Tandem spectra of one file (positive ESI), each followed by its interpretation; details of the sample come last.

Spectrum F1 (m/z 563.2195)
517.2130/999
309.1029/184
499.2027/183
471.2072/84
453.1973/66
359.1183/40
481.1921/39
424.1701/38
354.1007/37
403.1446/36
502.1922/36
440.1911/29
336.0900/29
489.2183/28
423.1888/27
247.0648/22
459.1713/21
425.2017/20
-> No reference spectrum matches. Tentative formulas, best first: C22H35N4O13+, score 0.39. Neutral losses: CH2O2 to 517.2130, CH2O2 + H2O to 499.2027. tR 5.0 min.

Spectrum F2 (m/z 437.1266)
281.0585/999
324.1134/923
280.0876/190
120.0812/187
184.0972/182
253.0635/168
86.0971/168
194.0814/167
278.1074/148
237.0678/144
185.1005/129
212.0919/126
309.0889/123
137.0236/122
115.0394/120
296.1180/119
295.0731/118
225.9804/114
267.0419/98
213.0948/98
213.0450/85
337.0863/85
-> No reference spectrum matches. No formula scored well. Fragments with one fitting formula: 120.0812 C8H10N+, 115.0394 C5H7O3+, 86.0971 C5H12N+. tR 4.9 min.

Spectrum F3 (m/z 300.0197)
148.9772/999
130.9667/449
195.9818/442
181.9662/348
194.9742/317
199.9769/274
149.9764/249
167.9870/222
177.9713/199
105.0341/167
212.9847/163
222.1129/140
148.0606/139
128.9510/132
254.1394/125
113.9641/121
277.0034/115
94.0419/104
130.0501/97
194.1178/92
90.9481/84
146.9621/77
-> Likely inorganic or metal-containing ion. tR 5.1 min.

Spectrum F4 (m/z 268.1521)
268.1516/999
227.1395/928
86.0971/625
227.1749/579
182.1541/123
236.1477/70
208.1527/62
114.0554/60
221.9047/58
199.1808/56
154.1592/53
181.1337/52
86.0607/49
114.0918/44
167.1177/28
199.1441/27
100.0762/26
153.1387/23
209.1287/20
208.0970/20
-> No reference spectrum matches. No formula scored well. Fragments with one fitting formula: 154.1592 C10H20N+, 114.0554 C5H8NO2+, 86.0971 C5H12N+, 86.0607 C4H8NO+. tR 5.1 min.

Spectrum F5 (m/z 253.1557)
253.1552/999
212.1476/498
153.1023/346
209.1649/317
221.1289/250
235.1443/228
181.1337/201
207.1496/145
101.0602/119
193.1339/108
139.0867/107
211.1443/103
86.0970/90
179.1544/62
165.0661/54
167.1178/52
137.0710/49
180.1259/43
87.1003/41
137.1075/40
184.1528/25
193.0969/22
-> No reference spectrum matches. No formula scored well. Neutral losses: H2O to 235.1443, CH4O to 221.1289, CO2 to 209.1649, CH2O2 to 207.1496. Fragments with one fitting formula: 153.1023 C8H13N2O+, 139.0867 C7H11N2O+, 137.1075 C8H13N2+, 137.0710 C7H9N2O+, 101.0602 C5H9O2+, 86.0970 C5H12N+. tR 4.8 min.

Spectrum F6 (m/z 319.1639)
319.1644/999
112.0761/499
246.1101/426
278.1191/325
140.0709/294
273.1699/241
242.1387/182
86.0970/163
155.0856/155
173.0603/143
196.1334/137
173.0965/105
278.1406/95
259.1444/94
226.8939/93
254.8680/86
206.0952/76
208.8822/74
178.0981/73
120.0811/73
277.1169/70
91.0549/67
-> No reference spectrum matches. No formula scored well. Neutral losses: C3H6 to 277.1169. Fragments with one fitting formula: 155.0856 C12H11+, 140.0709 C7H10NO2+, 120.0811 C8H10N+, 112.0761 C6H10NO+, 91.0549 C7H7+, 86.0970 C5H12N+. tR 4.8 min.

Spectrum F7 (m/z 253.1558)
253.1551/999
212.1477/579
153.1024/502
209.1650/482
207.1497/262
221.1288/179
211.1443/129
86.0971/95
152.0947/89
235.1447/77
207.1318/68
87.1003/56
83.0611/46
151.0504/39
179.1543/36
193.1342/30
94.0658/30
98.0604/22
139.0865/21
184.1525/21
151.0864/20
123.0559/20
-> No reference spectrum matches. No formula scored well. Neutral losses: CH4O to 221.1288, C2H2O to 211.1443, CO2 to 209.1650, CH2O2 to 207.1497. Fragments with one fitting formula: 153.1024 C8H13N2O+, 94.0658 C6H8N+, 86.0971 C5H12N+, 83.0611 C4H7N2+. tR 5.1 min.

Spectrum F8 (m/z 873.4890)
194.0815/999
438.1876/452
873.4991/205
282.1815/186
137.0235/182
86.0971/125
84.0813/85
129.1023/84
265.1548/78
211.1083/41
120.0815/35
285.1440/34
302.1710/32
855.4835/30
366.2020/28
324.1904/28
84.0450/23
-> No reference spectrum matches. No formula scored well. Fragments with one fitting formula: 129.1023 C6H13N2O+, 86.0971 C5H12N+, 84.0813 C5H10N+. tR 4.8 min.

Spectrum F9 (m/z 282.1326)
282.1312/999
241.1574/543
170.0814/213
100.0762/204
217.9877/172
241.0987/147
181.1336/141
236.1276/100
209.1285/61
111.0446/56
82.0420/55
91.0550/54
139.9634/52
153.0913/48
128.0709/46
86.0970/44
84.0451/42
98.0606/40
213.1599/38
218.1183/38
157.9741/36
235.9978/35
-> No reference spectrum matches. No formula scored well. Neutral losses: CH2O2 to 236.1276. Fragments with one fitting formula: 170.0814 C8H12NO3+, 128.0709 C6H10NO2+, 111.0446 C6H7O2+, 100.0762 C5H10NO+, 98.0606 C5H8NO+, 91.0550 C7H7+, 86.0970 C5H12N+, 84.0451 C4H6NO+. tR 4.7 min.

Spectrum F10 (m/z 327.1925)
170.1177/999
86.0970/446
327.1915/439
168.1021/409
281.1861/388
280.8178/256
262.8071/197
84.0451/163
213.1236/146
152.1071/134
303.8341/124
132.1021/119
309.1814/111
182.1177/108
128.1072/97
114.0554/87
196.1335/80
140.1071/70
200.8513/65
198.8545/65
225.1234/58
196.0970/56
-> Likely formula C16H26N2O5 ([M+H]+, ion C16H27N2O5+). tR 4.6 min.
Annotated peaks: m/z 84.0451 C4H6NO+ | m/z 86.0970 C5H12N+ | m/z 114.0554 C5H8NO2+ | m/z 128.1072 C7H14NO+ | m/z 132.1021 C6H14NO2+ | m/z 140.1071 C8H14NO+ | m/z 152.1071 C9H14NO+ | m/z 168.1021 C9H14NO2+ | m/z 170.1177 C9H16NO2+ | m/z 182.1177 C10H16NO2+ | m/z 196.0970 C10H14NO3+ | m/z 196.1335 C11H18NO2+ | m/z 213.1236 C10H17N2O3+ | m/z 225.1234 C11H17N2O3+ | m/z 281.1861 C15H25N2O3+ (CH2O2 lost) | m/z 309.1814 C16H25N2O4+ (H2O lost) | m/z 327.1915 C16H27N2O5+ (precursor)

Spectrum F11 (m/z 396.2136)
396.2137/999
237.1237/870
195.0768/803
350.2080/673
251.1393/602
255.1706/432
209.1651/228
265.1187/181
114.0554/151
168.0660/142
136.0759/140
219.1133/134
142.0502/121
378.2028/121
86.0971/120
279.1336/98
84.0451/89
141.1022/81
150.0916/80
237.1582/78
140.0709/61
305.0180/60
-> Best ion formula, uncertain: C19H30N3O6+. This scan alone may not settle the call. tR 4.9 min.
Annotated peaks: m/z 84.0451 C4H6NO+ | m/z 86.0971 C5H12N+ | m/z 114.0554 C5H8NO2+ | m/z 136.0759 C8H10NO+ | m/z 140.0709 C7H10NO2+ | m/z 141.1022 C7H13N2O+ | m/z 142.0502 C6H8NO3+ | m/z 150.0916 C9H12NO+ | m/z 168.0660 C8H10NO3+ | m/z 195.0768 C9H11N2O3+ | m/z 209.1651 C12H21N2O+ | m/z 219.1133 C12H15N2O2+ | m/z 237.1237 C12H17N2O3+ | m/z 251.1393 C13H19N2O3+ | m/z 255.1706 C13H23N2O3+ | m/z 265.1187 C13H17N2O4+ | m/z 279.1336 C14H19N2O4+ | m/z 350.2080 C18H28N3O4+ (CH2O2 lost) | m/z 378.2028 C19H28N3O5+ (H2O lost) | m/z 396.2137 C19H30N3O6+ (precursor)

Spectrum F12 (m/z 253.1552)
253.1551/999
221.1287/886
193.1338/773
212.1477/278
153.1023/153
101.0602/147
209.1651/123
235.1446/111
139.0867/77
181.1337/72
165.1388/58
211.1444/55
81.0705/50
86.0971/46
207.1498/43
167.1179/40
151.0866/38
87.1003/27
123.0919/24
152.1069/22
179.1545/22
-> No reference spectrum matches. No formula scored well. Neutral losses: H2O to 235.1446, CH4O to 221.1287, CO2 to 209.1651, C2H4O2 to 193.1338. Fragments with one fitting formula: 165.1388 C10H17N2+, 153.1023 C8H13N2O+, 139.0867 C7H11N2O+, 101.0602 C5H9O2+, 86.0971 C5H12N+, 81.0705 C6H9+. tR 4.7 min.

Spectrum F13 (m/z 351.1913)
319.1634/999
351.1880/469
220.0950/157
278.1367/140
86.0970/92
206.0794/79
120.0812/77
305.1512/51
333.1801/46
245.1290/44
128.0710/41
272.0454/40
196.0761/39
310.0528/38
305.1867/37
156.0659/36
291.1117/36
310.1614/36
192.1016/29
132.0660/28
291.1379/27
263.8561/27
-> Best ion formula, uncertain: C18H27N2O5+. This ion alone may not settle the call. tR 4.8 min.

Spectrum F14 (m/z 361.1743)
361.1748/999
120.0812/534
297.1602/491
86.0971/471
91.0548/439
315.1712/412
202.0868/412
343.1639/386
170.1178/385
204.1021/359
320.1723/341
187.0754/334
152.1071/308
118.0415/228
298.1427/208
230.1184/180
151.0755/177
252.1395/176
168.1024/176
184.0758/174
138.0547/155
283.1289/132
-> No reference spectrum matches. No formula scored well. Neutral losses: H2O to 343.1639. Fragments with one fitting formula: 170.1178 C9H16NO2+, 168.1024 C9H14NO2+, 152.1071 C9H14NO+, 120.0812 C8H10N+, 91.0548 C7H7+, 86.0971 C5H12N+. tR 4.9 min.

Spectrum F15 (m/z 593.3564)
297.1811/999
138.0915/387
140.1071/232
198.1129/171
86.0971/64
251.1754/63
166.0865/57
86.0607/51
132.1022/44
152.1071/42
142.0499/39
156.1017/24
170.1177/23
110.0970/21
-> Possibly a dimer of the ion at 297.1811. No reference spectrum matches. Tentative formulas, best first: C33H50N2NaO6+, score 0.16. Fragments with one fitting formula: 140.1071 C8H14NO+, 138.0915 C8H12NO+, 86.0971 C5H12N+, 86.0607 C4H8NO+. tR 4.9 min.

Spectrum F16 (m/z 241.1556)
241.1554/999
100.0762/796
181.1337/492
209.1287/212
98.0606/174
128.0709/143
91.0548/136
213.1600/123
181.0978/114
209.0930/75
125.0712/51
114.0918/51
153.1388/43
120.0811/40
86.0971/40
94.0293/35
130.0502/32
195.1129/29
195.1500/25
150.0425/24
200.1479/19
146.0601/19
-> Likely formula C12H20N2O3 ([M+H]+, ion C12H21N2O3+). tR 4.7 min.
Annotated peaks: m/z 86.0971 C5H12N+ | m/z 91.0548 C7H7+ | m/z 94.0293 C5H4NO+ | m/z 98.0606 C5H8NO+ | m/z 100.0762 C5H10NO+ | m/z 114.0918 C6H12NO+ | m/z 120.0811 C8H10N+ | m/z 125.0712 C6H9N2O+ | m/z 128.0709 C6H10NO2+ | m/z 130.0502 C5H8NO3+ | m/z 153.1388 C9H17N2+ (C3H4O3 lost) | m/z 181.0978 C9H13N2O2+ (C3H8O lost) | m/z 181.1337 C10H17N2O+ (C2H4O2 lost) | m/z 209.1287 C11H17N2O2+ (CH4O lost) | m/z 213.1600 C11H21N2O2+ (CO lost) | m/z 241.1554 C12H21N2O3+ (precursor)
Ranked candidates for C12H20N2O3 [M+H]+: Gallaecimonamide B, COC12CCCN1C(=O)C(CC(C)C)NC2=O (21%) | Methylcordysinin A, COC1CCC2C(=O)NC(CC(C)C)C(=O)N12 (13%) | not listed (66%)

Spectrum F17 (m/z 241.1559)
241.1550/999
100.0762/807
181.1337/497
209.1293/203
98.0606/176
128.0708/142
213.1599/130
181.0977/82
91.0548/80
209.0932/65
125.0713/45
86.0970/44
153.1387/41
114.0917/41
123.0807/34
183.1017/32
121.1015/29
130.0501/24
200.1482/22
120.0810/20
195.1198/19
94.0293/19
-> Likely formula C12H20N2O3 ([M+H]+, ion C12H21N2O3+). Likely class: Carboxylic acids and derivatives. tR 4.8 min.
Annotated peaks: m/z 86.0970 C5H12N+ | m/z 91.0548 C7H7+ | m/z 98.0606 C5H8NO+ | m/z 100.0762 C5H10NO+ | m/z 114.0917 C6H12NO+ | m/z 123.0807 C8H11O+ | m/z 125.0713 C6H9N2O+ | m/z 128.0708 C6H10NO2+ | m/z 153.1387 C9H17N2+ (C3H4O3 lost) | m/z 181.0977 C9H13N2O2+ (C3H8O lost) | m/z 181.1337 C10H17N2O+ (C2H4O2 lost) | m/z 209.1293 C11H17N2O2+ (CH4O lost) | m/z 213.1599 C11H21N2O2+ (CO lost) | m/z 241.1550 C12H21N2O3+ (precursor)
Ranked candidates for C12H20N2O3 [M+H]+: Gallaecimonamide B, COC12CCCN1C(=O)C(CC(C)C)NC2=O (21%) | Methylcordysinin A, COC1CCC2C(=O)NC(CC(C)C)C(=O)N12 (13%) | not listed (66%)

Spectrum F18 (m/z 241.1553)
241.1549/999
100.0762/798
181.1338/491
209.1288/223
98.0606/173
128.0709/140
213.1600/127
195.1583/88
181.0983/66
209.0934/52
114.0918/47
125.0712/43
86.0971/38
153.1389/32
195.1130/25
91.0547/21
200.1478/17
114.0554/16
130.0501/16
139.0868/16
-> Likely formula C12H20N2O3 ([M+H]+, ion C12H21N2O3+). Likely class: Carboxylic acids and derivatives. tR 5.1 min.
Annotated peaks: m/z 86.0971 C5H12N+ | m/z 98.0606 C5H8NO+ | m/z 100.0762 C5H10NO+ | m/z 114.0918 C6H12NO+ | m/z 125.0712 C6H9N2O+ | m/z 128.0709 C6H10NO2+ | m/z 153.1389 C9H17N2+ (C3H4O3 lost) | m/z 181.0983 C9H13N2O2+ (C3H8O lost) | m/z 181.1338 C10H17N2O+ (C2H4O2 lost) | m/z 209.1288 C11H17N2O2+ (CH4O lost) | m/z 213.1600 C11H21N2O2+ (CO lost) | m/z 241.1549 C12H21N2O3+ (precursor)
Ranked candidates for C12H20N2O3 [M+H]+: Gallaecimonamide B, COC12CCCN1C(=O)C(CC(C)C)NC2=O (21%) | Methylcordysinin A, COC1CCC2C(=O)NC(CC(C)C)C(=O)N12 (13%) | not listed (66%)

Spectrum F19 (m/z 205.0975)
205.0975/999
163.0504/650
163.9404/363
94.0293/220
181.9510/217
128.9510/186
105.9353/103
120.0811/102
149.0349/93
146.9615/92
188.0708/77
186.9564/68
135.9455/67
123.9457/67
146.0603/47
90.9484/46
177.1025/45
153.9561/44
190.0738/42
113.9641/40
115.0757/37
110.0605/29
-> Best ion formula, uncertain: C11H13N2O2+. tR 4.9 min.

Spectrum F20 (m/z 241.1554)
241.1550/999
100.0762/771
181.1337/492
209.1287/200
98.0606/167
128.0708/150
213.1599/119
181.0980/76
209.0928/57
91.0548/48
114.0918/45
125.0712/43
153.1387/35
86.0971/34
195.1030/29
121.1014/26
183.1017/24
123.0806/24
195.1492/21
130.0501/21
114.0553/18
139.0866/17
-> Likely formula C12H20N2O3 ([M+H]+, ion C12H21N2O3+). tR 4.9 min.
Annotated peaks: m/z 86.0971 C5H12N+ | m/z 91.0548 C7H7+ | m/z 98.0606 C5H8NO+ | m/z 100.0762 C5H10NO+ | m/z 114.0918 C6H12NO+ | m/z 125.0712 C6H9N2O+ | m/z 128.0708 C6H10NO2+ | m/z 153.1387 C9H17N2+ (C3H4O3 lost) | m/z 181.0980 C9H13N2O2+ (C3H8O lost) | m/z 181.1337 C10H17N2O+ (C2H4O2 lost) | m/z 209.1287 C11H17N2O2+ (CH4O lost) | m/z 213.1599 C11H21N2O2+ (CO lost) | m/z 241.1550 C12H21N2O3+ (precursor)
Ranked candidates for C12H20N2O3 [M+H]+: Gallaecimonamide B, COC12CCCN1C(=O)C(CC(C)C)NC2=O (21%) | Methylcordysinin A, COC1CCC2C(=O)NC(CC(C)C)C(=O)N12 (13%) | not listed (66%)

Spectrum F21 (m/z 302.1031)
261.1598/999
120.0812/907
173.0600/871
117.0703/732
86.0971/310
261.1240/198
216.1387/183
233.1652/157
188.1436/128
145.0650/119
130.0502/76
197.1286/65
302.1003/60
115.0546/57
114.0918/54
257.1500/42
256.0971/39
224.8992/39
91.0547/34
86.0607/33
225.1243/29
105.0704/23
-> The ion is C16H16NO5+. tR 4.6 min.
Annotated peaks: m/z 115.0546 C9H7+ | m/z 117.0703 C9H9+ | m/z 120.0812 C8H10N+ | m/z 130.0502 C5H8NO3+ | m/z 145.0650 C10H9O+ | m/z 173.0600 C11H9O2+ | m/z 302.1003 C16H16NO5+ (precursor)

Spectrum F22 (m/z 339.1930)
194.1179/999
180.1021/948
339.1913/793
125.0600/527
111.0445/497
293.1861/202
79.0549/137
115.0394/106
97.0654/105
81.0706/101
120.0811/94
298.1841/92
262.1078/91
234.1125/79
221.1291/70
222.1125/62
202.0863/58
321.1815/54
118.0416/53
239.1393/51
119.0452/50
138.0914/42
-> Likely formula C17H26N2O5 ([M+H]+, ion C17H27N2O5+). tR 5.0 min.
Annotated peaks: m/z 79.0549 C6H7+ | m/z 81.0706 C6H9+ | m/z 97.0654 C6H9O+ | m/z 111.0445 C6H7O2+ | m/z 115.0394 C5H7O3+ | m/z 119.0452 C3H7N2O3+ | m/z 120.0811 C8H10N+ | m/z 125.0600 C7H9O2+ | m/z 138.0914 C8H12NO+ | m/z 180.1021 C10H14NO2+ | m/z 194.1179 C11H16NO2+ | m/z 221.1291 C12H17N2O2+ | m/z 222.1125 C12H16NO3+ | m/z 234.1125 C13H16NO3+ | m/z 239.1393 C12H19N2O3+ | m/z 262.1078 C14H16NO4+ (C3H11NO lost) | m/z 293.1861 C16H25N2O3+ (CH2O2 lost) | m/z 321.1815 C17H25N2O4+ (H2O lost) | m/z 339.1913 C17H27N2O5+ (precursor)

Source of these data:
Organism: Alteromonas
Instrument: Q Exactive
Genotype: wild type
Method: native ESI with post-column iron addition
Medium: iron-supplemented medium
Extract: PPL SPE, acidified to pH 2
Project: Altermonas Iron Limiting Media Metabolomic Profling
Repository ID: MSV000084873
